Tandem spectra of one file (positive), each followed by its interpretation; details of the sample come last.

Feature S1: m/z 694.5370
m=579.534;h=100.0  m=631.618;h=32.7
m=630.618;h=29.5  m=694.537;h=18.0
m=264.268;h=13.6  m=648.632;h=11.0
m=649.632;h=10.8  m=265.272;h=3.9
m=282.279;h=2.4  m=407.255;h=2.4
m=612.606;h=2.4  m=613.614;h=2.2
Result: Likely inorganic or metal-containing ion. Estimated probability 0.80. Eluted at 8.6 min.

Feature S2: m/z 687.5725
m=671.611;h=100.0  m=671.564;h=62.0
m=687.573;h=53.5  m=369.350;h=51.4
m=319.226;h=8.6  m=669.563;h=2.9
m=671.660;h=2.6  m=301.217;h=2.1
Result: Ion formula probably C47H75O3+. This scan alone may not settle the call. Some main peaks are unassigned, so the spectrum may be mixed. Eluted at 8.6 min.

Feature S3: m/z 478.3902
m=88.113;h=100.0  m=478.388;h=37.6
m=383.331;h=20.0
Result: Ion formula probably C29H52NO4+. This scan alone may not settle the call. Estimated probability 0.73. Eluted at 8.7 min.
Peaks:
- m/z 88.113 C5H14N+
- m/z 383.331 C27H43O+
- m/z 478.388 C29H52NO4+ (precursor)

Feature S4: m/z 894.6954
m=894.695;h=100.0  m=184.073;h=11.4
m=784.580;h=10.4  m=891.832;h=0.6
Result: Likely the lipid PC 44:4 (C52H96NO8P, [M+H]+). Estimated probability 0.82. Eluted at 8.7 min.
Peaks:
- m/z 184.073 C5H15NO4P+
- m/z 784.580 C44H83NO8P+
- m/z 894.695 C52H97NO8P+ (precursor)

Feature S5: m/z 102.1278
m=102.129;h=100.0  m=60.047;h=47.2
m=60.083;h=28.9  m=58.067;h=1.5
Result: Ion formula probably C6H16N+. Eluted at 8.7 min.

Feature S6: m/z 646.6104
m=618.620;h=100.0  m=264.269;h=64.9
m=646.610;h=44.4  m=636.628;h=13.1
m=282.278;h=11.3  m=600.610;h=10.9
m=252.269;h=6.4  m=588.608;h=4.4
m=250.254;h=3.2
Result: Tentatively the lipid Cer 40:0;O2 (C40H81NO3, [M+Na]+). Another ion of the same compound would help confirm this. Estimated probability 0.57. Eluted at 8.7 min.
Peaks:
- m/z 252.269 C17H34N+
- m/z 264.269 C18H34N+
- m/z 282.278 C18H36NO+
- m/z 600.610 C39H79NNaO+
- m/z 618.620 C39H81NNaO2+
- m/z 646.610 C40H81NNaO3+ (precursor)

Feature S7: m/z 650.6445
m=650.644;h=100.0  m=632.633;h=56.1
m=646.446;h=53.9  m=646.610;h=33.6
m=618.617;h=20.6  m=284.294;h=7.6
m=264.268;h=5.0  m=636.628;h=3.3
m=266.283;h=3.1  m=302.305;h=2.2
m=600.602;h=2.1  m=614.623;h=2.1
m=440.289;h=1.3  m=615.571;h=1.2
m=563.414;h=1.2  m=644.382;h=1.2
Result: Likely formula C42H83NO3 ([M+H]+, ion C42H84NO3+). Eluted at 8.7 min.

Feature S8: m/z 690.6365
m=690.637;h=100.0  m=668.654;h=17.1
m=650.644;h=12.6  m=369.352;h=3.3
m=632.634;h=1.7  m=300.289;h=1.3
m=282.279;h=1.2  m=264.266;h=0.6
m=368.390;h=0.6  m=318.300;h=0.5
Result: Likely inorganic or metal-containing ion. Estimated probability 0.80. Eluted at 8.7 min.

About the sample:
Species: Mus musculus
Study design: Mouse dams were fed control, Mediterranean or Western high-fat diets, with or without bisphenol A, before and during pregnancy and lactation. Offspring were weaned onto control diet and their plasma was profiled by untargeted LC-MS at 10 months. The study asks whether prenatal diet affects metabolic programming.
Treatment: maternal Western diet plus BPA
Time: 10 months
Material: plasma
Project: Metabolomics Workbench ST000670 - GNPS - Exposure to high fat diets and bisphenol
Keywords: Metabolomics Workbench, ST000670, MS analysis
